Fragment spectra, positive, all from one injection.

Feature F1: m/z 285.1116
51.9283 51
71.0855 85 C5H11+
94.1007 66
98.9839 167
124.9998 73
127.0391 72 C6H7O3+
153.0179 999 C7H5O4+
160.9761 118
161.0960 320 C11H13O+
191.1479 79
221.9848 82
228.0035 71
253.0867 307 C16H13O3+ (loss of CH4O)
Interpretation: Ion formula C17H17O4+; adduct and structure open. A better scan would help confirm this. (p = 0.97). Eluted at 5.8 min.

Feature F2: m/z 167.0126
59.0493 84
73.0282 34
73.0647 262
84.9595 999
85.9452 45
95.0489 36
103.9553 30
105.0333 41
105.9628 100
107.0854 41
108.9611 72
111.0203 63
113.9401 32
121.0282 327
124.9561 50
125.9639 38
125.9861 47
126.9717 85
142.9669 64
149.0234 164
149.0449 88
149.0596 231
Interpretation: Low-mass fragments fit 59.0493 C3H7O+. Eluted at 6.0 min.

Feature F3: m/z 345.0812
75.0260 125
93.0368 11
98.9840 11
117.0730 13
137.0594 15
153.0181 999 C7H5O4+
154.0215 40
163.0387 110 C9H7O3+
177.0545 116 C10H9O3+
269.0809 79
283.0970 32
286.2197 115
304.2291 38
311.0917 41
Interpretation: [M+H]+ of C14H16O10; probably Theogallin, O=C(OC1CC(O)(C(=O)O)CC(O)C1O)c1cc(O)c(O)c(O)c1 or a near isomer. (p = 0.88). Eluted at 6.0 min.
Candidates, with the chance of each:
Theogallin, O=C(OC1CC(O)(C(=O)O)CC(O)C1O)c1cc(O)c(O)c(O)c1 as [M+H]+ 0.22
O=C(OC1(C(=O)O)CC(O)C(O)C(O)C1)c1cc(O)c(O)c(O)c1 as [M+H]+ 0.08
4-O-Galloylquinic acid, O=C(OC1C(O)CC(O)(C(=O)O)CC1O)c1cc(O)c(O)c(O)c1 as [M+H]+ 0.04
O=C(OCC1OC(O)(CO)C(O)C(O)C1O)c1cc(O)c(O)c(O)c1 as [M+H-H2O]+ 0.04
galloylquinic acid, O=C(c1cc(O)c(O)c(O)c1)C1C(O)C(O)C(O)CC1(O)C(=O)O as [M+H]+ 0.03
none of these 0.59

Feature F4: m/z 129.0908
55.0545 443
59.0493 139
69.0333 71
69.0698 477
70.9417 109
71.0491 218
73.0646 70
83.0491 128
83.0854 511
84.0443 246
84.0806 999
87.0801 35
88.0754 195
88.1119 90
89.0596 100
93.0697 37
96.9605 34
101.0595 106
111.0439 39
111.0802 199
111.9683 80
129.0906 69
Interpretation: Losses from the precursor: H2O to 111.0802, CH2O2 to 83.0854, C2H6O to 83.0491, C2H4O2 to 69.0698. Low-mass fragments fit 111.0802 C7H11O+, 101.0595 C5H9O2+, 89.0596 C4H9O2+, 88.0754 C4H10NO+, 84.0806 C5H10N+, 84.0443 C4H6NO+, 83.0854 C6H11+, 83.0491 C5H7O+, 73.0646 C4H9O+, 71.0491 C4H7O+, 69.0698 C5H9+, 69.0333 C4H5O+, 59.0493 C3H7O+, 55.0545 C4H7+. Often a marker: 84.0806 (lysine or pipecolate immonium), 84.0443 (glutamate or glutamine fragment); isomers are possible. Eluted at 6.0 min.

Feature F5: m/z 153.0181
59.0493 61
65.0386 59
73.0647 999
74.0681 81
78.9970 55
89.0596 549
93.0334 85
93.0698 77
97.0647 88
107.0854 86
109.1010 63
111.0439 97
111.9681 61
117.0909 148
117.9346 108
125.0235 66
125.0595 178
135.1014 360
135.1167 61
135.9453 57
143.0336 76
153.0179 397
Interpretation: Ion formula probably C7H5O4+. Some main peaks are unassigned, so the spectrum may be mixed. Eluted at 6.0 min.

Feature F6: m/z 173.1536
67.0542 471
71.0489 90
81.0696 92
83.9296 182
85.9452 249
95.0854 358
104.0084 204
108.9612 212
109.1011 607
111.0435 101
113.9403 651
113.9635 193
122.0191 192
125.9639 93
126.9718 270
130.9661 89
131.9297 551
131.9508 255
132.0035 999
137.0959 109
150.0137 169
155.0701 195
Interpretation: Ion C10H21O2+, likely [M+H]+ of C10H20O2; structure open. Some main peaks are unassigned, so the spectrum may be mixed. Eluted at 6.0 min.

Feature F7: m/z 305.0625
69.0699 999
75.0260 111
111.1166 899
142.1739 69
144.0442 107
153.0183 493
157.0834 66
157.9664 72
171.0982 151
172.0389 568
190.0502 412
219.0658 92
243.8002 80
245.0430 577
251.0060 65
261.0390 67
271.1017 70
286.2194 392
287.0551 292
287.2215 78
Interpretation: Low-mass fragments fit 69.0699 C5H9+. Eluted at 6.2 min.

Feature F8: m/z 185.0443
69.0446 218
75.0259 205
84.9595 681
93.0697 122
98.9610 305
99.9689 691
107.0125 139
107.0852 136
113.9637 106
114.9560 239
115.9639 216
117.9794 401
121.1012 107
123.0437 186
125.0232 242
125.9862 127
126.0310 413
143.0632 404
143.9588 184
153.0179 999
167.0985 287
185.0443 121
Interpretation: Ion C8H9O5+, likely [M+H]+ of C8H8O5; structure open. Some main peaks are unassigned, so the spectrum may be mixed. Eluted at 6.3 min.

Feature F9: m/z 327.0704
66.9748 11
67.0542 14
75.0257 71
95.0490 105 C6H7O+
98.9840 330
111.0441 23
127.0389 80 C6H7O3+
139.0394 16
153.0181 999 C7H5O4+
153.0699 15
154.0218 23
171.0287 34
174.9925 16
243.0742 17
298.2675 16
Interpretation: Ion formula C14H15O9+; adduct and structure open. (p = 0.94). Eluted at 6.3 min.
Candidates, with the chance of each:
Theogallin, O=C(OC1CC(O)(C(=O)O)CC(O)C1O)c1cc(O)c(O)c(O)c1 as [M+H-H2O]+ 0.30
5-Galloylshikimic acid, O=C(O)C1=CC(O)C(O)C(OC(=O)c2cc(O)c(O)c(O)c2)C1 as [M+H]+ 0.18
O=C(O)C1=CC(O)C(OC(=O)c2cc(O)c(O)c(O)c2)C(O)C1 as [M+H]+ 0.06
4-O-Galloylquinic acid, O=C(OC1C(O)CC(O)(C(=O)O)CC1O)c1cc(O)c(O)c(O)c1 as [M+H-H2O]+ 0.05
O=C(OC1(C(=O)O)CC(O)C(O)C(O)C1)c1cc(O)c(O)c(O)c1 as [M+H-H2O]+ 0.04
none of these 0.37

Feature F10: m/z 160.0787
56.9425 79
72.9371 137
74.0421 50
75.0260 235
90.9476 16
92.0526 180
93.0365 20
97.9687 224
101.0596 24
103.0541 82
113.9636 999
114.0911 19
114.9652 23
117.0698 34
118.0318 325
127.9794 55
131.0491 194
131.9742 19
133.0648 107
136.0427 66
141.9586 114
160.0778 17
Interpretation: Losses from the precursor: C3H6 to 118.0318. Eluted at 6.3 min.

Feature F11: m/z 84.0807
55.0545 456 C4H7+ (loss of CH3N)
56.0496 229 C3H6N+ (loss of C2H4)
66.0977 180
67.0542 308 C5H7+ (loss of NH3)
72.0322 174
84.0806 999 C5H10N+ (precursor)
Interpretation: Ion C5H10N+, likely [M+H]+ of C5H9N; structure open. (p = 0.83). Eluted at 6.3 min.
Candidates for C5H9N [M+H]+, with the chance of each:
1,2,3,6-Tetrahydropyridine, C1=CCNCC1 0.30
5-methyl-1-azaspiro[2.2]pentane, CC1CC12CN2 0.12
1-azaspiro[2.3]hexane, C1CC2(C1)CN2 0.08
none of these 0.50

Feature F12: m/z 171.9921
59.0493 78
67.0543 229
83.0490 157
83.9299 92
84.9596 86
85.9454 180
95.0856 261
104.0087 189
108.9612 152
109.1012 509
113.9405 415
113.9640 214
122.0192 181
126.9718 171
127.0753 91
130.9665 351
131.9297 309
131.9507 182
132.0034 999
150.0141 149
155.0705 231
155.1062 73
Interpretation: Losses from the precursor: CH3NO to 126.9718. Eluted at 6.5 min.

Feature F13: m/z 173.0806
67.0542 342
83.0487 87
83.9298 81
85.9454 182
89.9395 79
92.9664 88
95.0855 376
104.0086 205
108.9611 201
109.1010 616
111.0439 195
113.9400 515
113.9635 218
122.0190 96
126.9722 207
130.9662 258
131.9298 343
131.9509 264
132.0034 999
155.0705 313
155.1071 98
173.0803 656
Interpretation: Ion formula probably C8H13O4+. May be an in-source fragment. Some main peaks are unassigned, so the spectrum may be mixed. Eluted at 6.5 min.

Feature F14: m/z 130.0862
55.0545 199 C4H7+ (loss of C2H5NO2)
67.0540 146 C5H7+ (loss of CH5NO2)
69.0699 268 C5H9+ (loss of CH3NO2)
70.9415 139
71.0490 212 C4H7O+ (loss of C2H5NO)
73.0647 511 C4H9O+ (loss of C2H3NO)
75.0260 999
83.0855 178
84.0441 161 C4H6NO+ (loss of C2H6O)
84.0806 966 C5H10N+ (loss of CH2O2)
85.0285 48 C4H5O2+ (loss of C2H7N)
85.0647 91 C5H9O+ (loss of CH3NO)
88.0754 258 C4H10NO+ (loss of C2H2O)
88.1121 172
89.0595 192 C4H9O2+ (loss of C2H3N)
93.0361 93
103.0539 271
111.0803 56
111.9684 56
112.9666 46
113.9633 428
130.0860 745 C6H12NO2+ (precursor)
Interpretation: Ion C6H12NO2+, likely [M+H]+ of C6H11NO2; structure open. (p = 0.77). Eluted at 6.6 min.

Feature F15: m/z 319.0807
86.8833 39
107.0490 238 C7H7O+
132.0757 41
153.0181 535 C7H5O4+
157.0500 67 C7H9O4+
167.0703 90 C9H11O3+
182.9741 173
194.0241 41
195.0291 94 C9H7O5+
205.9899 188
208.9535 204
226.9636 887
233.9856 91
237.0553 77 C15H9O3+ (loss of CH6O4)
249.9804 53
255.0658 104 C15H11O4+ (loss of CH2O2 + H2O)
265.0488 342 C16H9O4+ (loss of 3 H2O)
271.0600 477 C15H11O5+ (loss of CH4O2)
283.0596 999 C16H11O5+ (loss of 2 H2O)
284.0647 83
301.0688 424 C16H13O6+ (loss of H2O)
Interpretation: Ion C16H15O7+, likely [M+H]+ of C16H14O7; structure open. (p = 0.89). Eluted at 6.6 min.

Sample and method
Listed for the study as a whole: Aspergillaceae sp., Meruliaceae sp.
Acquired on: Q Exactive Plus
Sample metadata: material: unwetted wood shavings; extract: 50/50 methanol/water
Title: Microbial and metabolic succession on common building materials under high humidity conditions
Keywords: metabolomics, built environment, wood
Repository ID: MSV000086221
